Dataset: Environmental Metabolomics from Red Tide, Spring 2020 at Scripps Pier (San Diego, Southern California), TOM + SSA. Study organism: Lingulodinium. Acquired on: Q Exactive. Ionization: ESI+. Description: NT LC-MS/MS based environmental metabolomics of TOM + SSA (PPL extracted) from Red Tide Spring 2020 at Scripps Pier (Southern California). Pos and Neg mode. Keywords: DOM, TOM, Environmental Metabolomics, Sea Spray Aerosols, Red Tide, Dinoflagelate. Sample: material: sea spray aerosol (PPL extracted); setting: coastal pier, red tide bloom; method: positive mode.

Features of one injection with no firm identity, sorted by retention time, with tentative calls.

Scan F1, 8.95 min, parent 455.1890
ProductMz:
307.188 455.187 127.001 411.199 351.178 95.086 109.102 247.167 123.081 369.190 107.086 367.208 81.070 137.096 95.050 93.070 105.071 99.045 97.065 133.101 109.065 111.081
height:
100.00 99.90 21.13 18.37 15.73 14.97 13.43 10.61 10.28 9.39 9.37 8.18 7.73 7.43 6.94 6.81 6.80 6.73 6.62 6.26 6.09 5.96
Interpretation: Tentative formulas, best first: C20H32NaO10+ (score 0.32, explains 96%). Precursor loses CO2 to 411.199. Small ions: 137.096 C9H13O+, 133.101 C10H13+, 111.081 C7H11O+, 109.102 C8H13+, 109.065 C7H9O+, 107.086 C8H11+, 105.071 C8H9+, 99.045 C5H7O2+, 97.065 C6H9O+, 95.086 C7H11+, 95.050 C6H7O+, 93.070 C7H9+, 81.070 C6H9+.

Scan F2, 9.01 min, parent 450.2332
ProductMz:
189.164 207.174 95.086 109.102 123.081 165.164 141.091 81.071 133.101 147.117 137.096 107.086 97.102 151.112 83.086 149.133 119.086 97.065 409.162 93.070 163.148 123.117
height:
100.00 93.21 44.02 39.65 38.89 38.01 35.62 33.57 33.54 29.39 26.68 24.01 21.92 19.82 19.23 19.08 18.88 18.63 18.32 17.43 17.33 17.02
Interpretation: Best ion formula, uncertain: C20H36NO10+. Estimated probability 0.65.
Peak assignments: 207.174 = C14H23O+ | 189.164 = C14H21+ | 165.164 = C12H21+ | 163.148 = C12H19+ | 151.112 = C10H15O+ | 149.133 = C11H17+ | 147.117 = C11H15+ | 141.091 = C8H13O2+ | 137.096 = C9H13O+ | 133.101 = C10H13+ | 123.117 = C9H15+ | 119.086 = C9H11+ | 109.102 = C8H13+ | 107.086 = C8H11+ | 97.102 = C7H13+ | 97.065 = C6H9O+ | 95.086 = C7H11+ | 93.070 = C7H9+ | 83.086 = C6H11+ | 81.071 = C6H9+

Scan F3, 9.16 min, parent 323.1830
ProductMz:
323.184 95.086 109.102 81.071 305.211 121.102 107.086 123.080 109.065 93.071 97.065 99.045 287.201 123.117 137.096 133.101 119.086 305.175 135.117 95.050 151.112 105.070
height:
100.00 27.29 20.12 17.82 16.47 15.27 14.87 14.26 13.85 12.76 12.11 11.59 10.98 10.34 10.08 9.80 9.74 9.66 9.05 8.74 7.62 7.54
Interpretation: Tentative formulas, best first: C16H28NaO5+ (score 0.42, explains 85%). Small ions: 151.112 C10H15O+, 137.096 C9H13O+, 135.117 C10H15+, 133.101 C10H13+, 123.117 C9H15+, 119.086 C9H11+, 109.102 C8H13+, 109.065 C7H9O+, 107.086 C8H11+, 105.070 C8H9+, 99.045 C5H7O2+, 97.065 C6H9O+, 95.086 C7H11+, 95.050 C6H7O+, 93.071 C7H9+, 81.071 C6H9+.

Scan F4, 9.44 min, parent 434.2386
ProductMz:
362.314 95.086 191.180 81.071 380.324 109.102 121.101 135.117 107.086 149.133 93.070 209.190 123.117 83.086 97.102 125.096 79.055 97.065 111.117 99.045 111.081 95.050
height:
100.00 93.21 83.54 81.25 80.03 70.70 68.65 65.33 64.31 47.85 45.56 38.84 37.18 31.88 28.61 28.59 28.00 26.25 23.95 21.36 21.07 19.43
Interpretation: Small ions: 149.133 C11H17+, 135.117 C10H15+, 125.096 C8H13O+, 123.117 C9H15+, 111.117 C8H15+, 111.081 C7H11O+, 109.102 C8H13+, 107.086 C8H11+, 99.045 C5H7O2+, 97.102 C7H13+, 97.065 C6H9O+, 95.086 C7H11+, 95.050 C6H7O+, 93.070 C7H9+, 83.086 C6H11+, 81.071 C6H9+, 79.055 C6H7+.

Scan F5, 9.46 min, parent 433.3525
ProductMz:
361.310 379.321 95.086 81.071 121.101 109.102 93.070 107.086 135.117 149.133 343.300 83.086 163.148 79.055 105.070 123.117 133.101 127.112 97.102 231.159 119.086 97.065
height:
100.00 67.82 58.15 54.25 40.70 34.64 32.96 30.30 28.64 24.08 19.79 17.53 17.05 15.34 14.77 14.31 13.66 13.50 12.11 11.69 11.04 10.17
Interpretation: C24H49O6+; most likely C24H48O6 as [M+H]+. No structure assigned. Estimated probability 0.74.
Peak assignments: 379.321 = C24H43O3+ (loss of 3 H2O) | 361.310 = C24H41O2+ (loss of H8O4) | 343.300 = C24H39O+ (loss of H10O5) | 163.148 = C12H19+ | 149.133 = C11H17+ | 135.117 = C10H15+ | 133.101 = C10H13+ | 127.112 = C8H15O+ | 123.117 = C9H15+ | 119.086 = C9H11+ | 109.102 = C8H13+ | 107.086 = C8H11+ | 105.070 = C8H9+ | 97.102 = C7H13+ | 97.065 = C6H9O+ | 95.086 = C7H11+ | 93.070 = C7H9+ | 83.086 = C6H11+ | 81.071 = C6H9+ | 79.055 = C6H7+
Candidates for C24H48O6 [M+H]+, with the chance of each: CCCCCCCC(O)C(O)CCC(O)C(O)CCCCCCCCCCC(=O)O (in silico), p=6% | Tetrasclerol F, CCCCCCCCCC(O)C(O)CCC(O)C(O)CCCCCCCCC(=O)O, p=4% | not listed, p=90%

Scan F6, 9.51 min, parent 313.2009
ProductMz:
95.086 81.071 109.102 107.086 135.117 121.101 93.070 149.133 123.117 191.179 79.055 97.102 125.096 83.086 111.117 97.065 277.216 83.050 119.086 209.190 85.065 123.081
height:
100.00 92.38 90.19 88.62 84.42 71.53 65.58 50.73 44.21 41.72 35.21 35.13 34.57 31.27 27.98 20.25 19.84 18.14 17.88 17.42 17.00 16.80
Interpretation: Best ion formula, uncertain: C17H29O5+. Estimated probability 0.81.
Peak assignments: 209.190 = C14H25O+ | 191.179 = C14H23+ | 149.133 = C11H17+ | 135.117 = C10H15+ | 125.096 = C8H13O+ | 123.117 = C9H15+ | 119.086 = C9H11+ | 111.117 = C8H15+ | 109.102 = C8H13+ | 107.086 = C8H11+ | 97.102 = C7H13+ | 97.065 = C6H9O+ | 95.086 = C7H11+ | 93.070 = C7H9+ | 85.065 = C5H9O+ | 83.086 = C6H11+ | 83.050 = C5H7O+ | 81.071 = C6H9+ | 79.055 = C6H7+

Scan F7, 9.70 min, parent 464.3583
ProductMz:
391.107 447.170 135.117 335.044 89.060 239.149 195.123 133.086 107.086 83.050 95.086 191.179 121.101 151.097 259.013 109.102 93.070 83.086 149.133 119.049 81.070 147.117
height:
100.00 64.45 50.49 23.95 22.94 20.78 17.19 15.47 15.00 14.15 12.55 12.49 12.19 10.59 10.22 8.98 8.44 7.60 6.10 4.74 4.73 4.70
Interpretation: C24H50NO7+; most likely C24H46O7 as [M+NH4]+. No structure assigned. Estimated probability 0.79.
Peak assignments: 239.149 = C10H23O6+ | 195.123 = C8H19O5+ | 191.179 = C14H23+ | 151.097 = C6H15O4+ | 149.133 = C11H17+ | 147.117 = C11H15+ | 135.117 = C10H15+ | 119.049 = C8H7O+ | 109.102 = C8H13+ | 107.086 = C8H11+ | 95.086 = C7H11+ | 93.070 = C7H9+ | 83.086 = C6H11+ | 83.050 = C5H7O+ | 81.070 = C6H9+

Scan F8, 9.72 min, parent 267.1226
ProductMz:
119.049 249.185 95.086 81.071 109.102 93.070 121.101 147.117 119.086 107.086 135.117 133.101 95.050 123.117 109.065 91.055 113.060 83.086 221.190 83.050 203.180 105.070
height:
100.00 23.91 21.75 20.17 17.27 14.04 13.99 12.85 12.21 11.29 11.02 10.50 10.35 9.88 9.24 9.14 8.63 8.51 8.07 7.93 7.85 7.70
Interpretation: C14H19O5+; most likely C14H18O5 as [M+H]+. No structure assigned. Estimated probability 0.74.
Peak assignments: 147.117 = C11H15+ | 135.117 = C10H15+ | 133.101 = C10H13+ | 123.117 = C9H15+ | 119.086 = C9H11+ | 119.049 = C8H7O+ | 113.060 = C6H9O2+ | 109.102 = C8H13+ | 109.065 = C7H9O+ | 107.086 = C8H11+ | 105.070 = C8H9+ | 95.086 = C7H11+ | 95.050 = C6H7O+ | 93.070 = C7H9+ | 91.055 = C7H7+ | 83.086 = C6H11+ | 83.050 = C5H7O+ | 81.071 = C6H9+

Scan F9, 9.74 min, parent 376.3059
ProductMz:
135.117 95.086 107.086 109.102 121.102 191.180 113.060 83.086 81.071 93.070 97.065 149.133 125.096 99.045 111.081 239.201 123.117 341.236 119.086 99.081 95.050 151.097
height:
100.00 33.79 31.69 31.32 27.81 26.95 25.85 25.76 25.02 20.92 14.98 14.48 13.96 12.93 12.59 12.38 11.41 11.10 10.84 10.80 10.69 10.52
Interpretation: C20H42NO5+; most likely C20H38O5 as [M+NH4]+. No structure assigned. Estimated probability 0.84.
Peak assignments: 191.180 = C14H23+ | 151.097 = C6H15O4+ | 149.133 = C11H17+ | 135.117 = C10H15+ | 125.096 = C8H13O+ | 123.117 = C9H15+ | 119.086 = C9H11+ | 113.060 = C6H9O2+ | 111.081 = C7H11O+ | 109.102 = C8H13+ | 107.086 = C8H11+ | 99.081 = C6H11O+ | 99.045 = C5H7O2+ | 97.065 = C6H9O+ | 95.086 = C7H11+ | 95.050 = C6H7O+ | 93.070 = C7H9+ | 83.086 = C6H11+ | 81.071 = C6H9+

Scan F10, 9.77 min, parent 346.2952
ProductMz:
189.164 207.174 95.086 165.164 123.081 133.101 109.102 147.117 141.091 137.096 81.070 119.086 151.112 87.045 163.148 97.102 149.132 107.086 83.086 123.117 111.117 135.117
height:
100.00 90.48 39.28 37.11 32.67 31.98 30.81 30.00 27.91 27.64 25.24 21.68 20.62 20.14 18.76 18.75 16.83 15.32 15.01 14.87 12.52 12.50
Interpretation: Ion formula C19H40NO4+; adduct and structure open. A better scan would help confirm this. Estimated probability 0.95.
Peak assignments: 189.164 = C14H21+ | 165.164 = C12H21+ | 163.148 = C12H19+ | 151.112 = C10H15O+ | 149.132 = C11H17+ | 147.117 = C11H15+ | 141.091 = C8H13O2+ | 137.096 = C9H13O+ | 135.117 = C10H15+ | 133.101 = C10H13+ | 123.117 = C9H15+ | 119.086 = C9H11+ | 111.117 = C8H15+ | 109.102 = C8H13+ | 107.086 = C8H11+ | 97.102 = C7H13+ | 95.086 = C7H11+ | 87.045 = C4H7O2+ | 83.086 = C6H11+ | 81.070 = C6H9+

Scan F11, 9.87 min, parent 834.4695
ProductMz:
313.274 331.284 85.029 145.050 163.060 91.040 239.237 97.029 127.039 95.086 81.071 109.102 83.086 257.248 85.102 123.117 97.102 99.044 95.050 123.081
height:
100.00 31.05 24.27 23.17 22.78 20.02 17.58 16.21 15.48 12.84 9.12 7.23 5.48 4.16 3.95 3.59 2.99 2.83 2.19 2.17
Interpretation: C37H72NO19+; most likely C37H68O19 as [M+NH4]+. No structure assigned. Estimated probability 0.86.
Peak assignments: 331.284 = C19H39O4+ | 313.274 = C19H37O3+ | 257.248 = C16H33O2+ | 239.237 = C16H31O+ | 163.060 = C6H11O5+ | 145.050 = C6H9O4+ | 127.039 = C6H7O3+ | 109.102 = C8H13+ | 97.029 = C5H5O2+ | 95.086 = C7H11+ | 91.040 = C3H7O3+ | 85.029 = C4H5O2+ | 83.086 = C6H11+ | 81.071 = C6H9+

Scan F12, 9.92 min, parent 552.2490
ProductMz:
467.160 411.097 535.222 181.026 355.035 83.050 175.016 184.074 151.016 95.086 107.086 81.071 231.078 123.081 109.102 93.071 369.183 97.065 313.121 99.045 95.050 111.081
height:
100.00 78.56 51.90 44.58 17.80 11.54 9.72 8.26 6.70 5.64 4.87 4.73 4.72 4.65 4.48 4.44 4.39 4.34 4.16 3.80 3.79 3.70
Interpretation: Small ions: 95.086 C7H11+, 83.050 C5H7O+.

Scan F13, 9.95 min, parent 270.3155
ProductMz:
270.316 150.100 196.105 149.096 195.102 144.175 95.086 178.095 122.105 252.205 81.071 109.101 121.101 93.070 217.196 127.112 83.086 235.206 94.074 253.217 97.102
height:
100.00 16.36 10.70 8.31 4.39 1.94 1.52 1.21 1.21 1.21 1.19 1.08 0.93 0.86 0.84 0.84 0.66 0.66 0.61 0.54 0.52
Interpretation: Best ion formula, uncertain: C18H40N+.

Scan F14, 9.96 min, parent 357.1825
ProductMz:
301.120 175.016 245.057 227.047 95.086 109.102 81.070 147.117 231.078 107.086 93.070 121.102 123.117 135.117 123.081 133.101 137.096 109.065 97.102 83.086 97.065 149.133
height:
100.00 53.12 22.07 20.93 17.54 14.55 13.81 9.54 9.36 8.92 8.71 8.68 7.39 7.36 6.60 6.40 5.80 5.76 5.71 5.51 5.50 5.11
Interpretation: Tentative formulas, best first: C18H30O5P+ (score 0.63, explains 100%); C19H30ClO4+ (score 0.11, explains 100%); C23H26NaO2+ (score 0.09, explains 100%). The first would be C18H29O5P as [M+H]+. If C18H30O5P+: peaks explained: 301.120 C14H22O5P+, 245.057 C10H14O5P+, 231.078 C10H16O4P+, 227.047 C10H12O4P+, 175.016 C6H8O4P+, 149.133 C11H17+, 147.117 C11H15+, 137.096 C9H13O+, 135.117 C10H15+, 133.101 C10H13+, 123.117 C9H15+, 109.102 C8H13+, 109.065 C7H9O+, 107.086 C8H11+, 97.102 C7H13+, 97.065 C6H9O+, 95.086 C7H11+, 93.070 C7H9+, 83.086 C6H11+, 81.070 C6H9+. Precursor loses C4H8 to 301.120.

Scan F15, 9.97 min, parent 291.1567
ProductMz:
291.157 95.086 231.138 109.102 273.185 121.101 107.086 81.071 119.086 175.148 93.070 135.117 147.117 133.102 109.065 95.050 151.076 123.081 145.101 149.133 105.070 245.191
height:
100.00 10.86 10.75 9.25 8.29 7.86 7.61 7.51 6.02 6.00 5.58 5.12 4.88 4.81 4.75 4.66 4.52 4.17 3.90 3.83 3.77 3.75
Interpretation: C15H24NaO4+; most likely C15H24O4 as [M+Na]+. No structure assigned. A better scan would help confirm this. Estimated probability 0.81.
Peak assignments: 291.157 = C15H24NaO4+ precursor | 231.138 = C15H19O2+ (loss of H5NaO2) | 175.148 = C13H19+ | 151.076 = C9H11O2+ | 149.133 = C11H17+ | 147.117 = C11H15+ | 145.101 = C11H13+ | 135.117 = C10H15+ | 133.102 = C10H13+ | 119.086 = C9H11+ | 109.102 = C8H13+ | 109.065 = C7H9O+ | 107.086 = C8H11+ | 105.070 = C8H9+ | 95.086 = C7H11+ | 95.050 = C6H7O+ | 93.070 = C7H9+ | 81.071 = C6H9+

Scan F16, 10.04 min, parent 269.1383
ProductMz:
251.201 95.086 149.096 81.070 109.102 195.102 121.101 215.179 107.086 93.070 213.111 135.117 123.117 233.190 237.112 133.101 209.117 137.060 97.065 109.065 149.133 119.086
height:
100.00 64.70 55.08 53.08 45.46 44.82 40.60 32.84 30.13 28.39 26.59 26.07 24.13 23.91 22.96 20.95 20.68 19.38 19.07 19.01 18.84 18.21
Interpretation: Best ion formula, uncertain: C14H21O5+. Estimated probability 0.65.
Peak assignments: 237.112 = C13H17O4+ (loss of CH4O) | 209.117 = C12H17O3+ (loss of C2H4O2) | 195.102 = C11H15O3+ (loss of C3H6O2) | 149.133 = C11H17+ | 149.096 = C10H13O+ | 137.060 = C8H9O2+ | 135.117 = C10H15+ | 133.101 = C10H13+ | 123.117 = C9H15+ | 119.086 = C9H11+ | 109.102 = C8H13+ | 109.065 = C7H9O+ | 107.086 = C8H11+ | 97.065 = C6H9O+ | 95.086 = C7H11+ | 93.070 = C7H9+ | 81.070 = C6H9+

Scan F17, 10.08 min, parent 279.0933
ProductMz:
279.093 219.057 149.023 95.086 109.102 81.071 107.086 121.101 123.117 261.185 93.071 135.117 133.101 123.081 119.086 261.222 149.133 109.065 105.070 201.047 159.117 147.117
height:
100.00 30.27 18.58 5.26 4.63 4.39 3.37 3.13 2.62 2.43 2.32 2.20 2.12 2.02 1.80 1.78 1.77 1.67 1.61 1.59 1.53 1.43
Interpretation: Best ion formula, uncertain: C18H16OP+.

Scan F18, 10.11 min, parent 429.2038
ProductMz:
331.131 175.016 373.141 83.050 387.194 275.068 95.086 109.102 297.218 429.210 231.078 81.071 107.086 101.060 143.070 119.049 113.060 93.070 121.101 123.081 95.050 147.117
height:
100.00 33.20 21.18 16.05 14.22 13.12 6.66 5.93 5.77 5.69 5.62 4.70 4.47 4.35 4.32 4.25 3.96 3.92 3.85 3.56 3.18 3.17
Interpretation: Tentative formulas, best first: C21H34O7P+ (score 0.72, explains 96%). The first would be C21H33O7P as [M+H]+. If C21H34O7P+: main product ions: 387.194 C19H32O6P+, 373.141 C17H26O7P+, 331.131 C15H24O6P+, 275.068 C11H16O6P+, 231.078 C10H16O4P+, 175.016 C6H8O4P+, 143.070 C7H11O3+, 119.049 C8H7O+, 109.102 C8H13+, 107.086 C8H11+, 101.060 C5H9O2+, 95.086 C7H11+, 83.050 C5H7O+, 81.071 C6H9+. Precursor loses C2H2O to 387.194, C4H8 to 373.141.

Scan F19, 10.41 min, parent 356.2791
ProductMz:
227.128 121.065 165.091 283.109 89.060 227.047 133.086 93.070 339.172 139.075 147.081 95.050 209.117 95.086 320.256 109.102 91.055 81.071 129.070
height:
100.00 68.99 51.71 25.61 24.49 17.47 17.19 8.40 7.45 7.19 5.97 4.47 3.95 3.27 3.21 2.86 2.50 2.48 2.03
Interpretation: [M+NH4]+ of C20H34O4; best candidate, uncertain: CC(C)(C)CC(C)(C)c1ccc(OCCOCCOCCO)cc1. Estimated probability 0.61.
Peak assignments: 227.128 = C12H19O4+ | 165.091 = C10H13O2+ | 147.081 = C10H11O+ | 139.075 = C8H11O2+ | 121.065 = C8H9O+ | 95.050 = C6H7O+ | 93.070 = C7H9+
Candidates for C20H34O4 [M+NH4]+, with the chance of each: CC(C)(C)CC(C)(C)c1ccc(OCCOCCOCCO)cc1, p=61% | CCCCCC(C)(C)c1ccc(OCCOCCOCCO)cc1, p=6% | not listed, p=33%

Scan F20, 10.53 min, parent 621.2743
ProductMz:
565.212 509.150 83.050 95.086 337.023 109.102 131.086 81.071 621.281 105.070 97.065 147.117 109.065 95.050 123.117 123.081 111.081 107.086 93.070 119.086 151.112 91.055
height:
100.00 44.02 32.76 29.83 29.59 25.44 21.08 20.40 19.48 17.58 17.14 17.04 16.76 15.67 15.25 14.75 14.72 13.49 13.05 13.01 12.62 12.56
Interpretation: Precursor loses C4H8 to 565.212. Small ions: 151.112 C10H15O+, 147.117 C11H15+, 131.086 C10H11+, 123.117 C9H15+, 119.086 C9H11+, 111.081 C7H11O+, 109.102 C8H13+, 109.065 C7H9O+, 107.086 C8H11+, 105.070 C8H9+, 97.065 C6H9O+, 95.086 C7H11+, 95.050 C6H7O+, 93.070 C7H9+, 91.055 C7H7+, 83.050 C5H7O+, 81.071 C6H9+.

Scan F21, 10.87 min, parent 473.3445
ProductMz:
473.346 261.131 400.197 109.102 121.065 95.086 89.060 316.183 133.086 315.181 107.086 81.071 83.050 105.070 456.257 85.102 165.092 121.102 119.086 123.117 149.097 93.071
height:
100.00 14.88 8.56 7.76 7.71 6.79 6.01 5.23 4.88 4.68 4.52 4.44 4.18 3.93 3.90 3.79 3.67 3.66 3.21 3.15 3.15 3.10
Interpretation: C24H50NaO7+; most likely C24H50O7 as [M+Na]+. No structure assigned. Class: Organooxygen compounds. Another ion of the same compound would help confirm this. Estimated probability 0.77.
Peak assignments: 473.346 = C24H50NaO7+ precursor | 261.131 = C10H22NaO6+ | 165.092 = C10H13O2+ | 149.097 = C10H13O+ | 123.117 = C9H15+ | 121.065 = C8H9O+ | 119.086 = C9H11+ | 109.102 = C8H13+ | 107.086 = C8H11+ | 105.070 = C8H9+ | 95.086 = C7H11+ | 93.071 = C7H9+ | 85.102 = C6H13+ | 83.050 = C5H7O+ | 81.071 = C6H9+

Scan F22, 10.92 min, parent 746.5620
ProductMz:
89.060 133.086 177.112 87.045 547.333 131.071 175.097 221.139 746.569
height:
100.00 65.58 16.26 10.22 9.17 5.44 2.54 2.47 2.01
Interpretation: Best ion formula, uncertain: C37H80NO13+. Estimated probability 0.66.
Peak assignments: 746.569 = C37H80NO13+ precursor | 547.333 = C24H51O13+ | 177.112 = C8H17O4+ | 133.086 = C6H13O3+ | 131.071 = C6H11O3+ | 89.060 = C4H9O2+ | 87.045 = C4H7O2+
Candidates for C37H76O13 [M+NH4]+, with the chance of each: CCCCCCCCCCCCCOCCOCCOCCOCCOCCOCCOCCOCCOCCOCCOCCOCCO, p=16% | CCCCCCCCCCCC(C)OCCOCCOCCOCCOCCOCCOCCOCCOCCOCCOCCOCCO (in silico), p=6% | not listed, p=78%
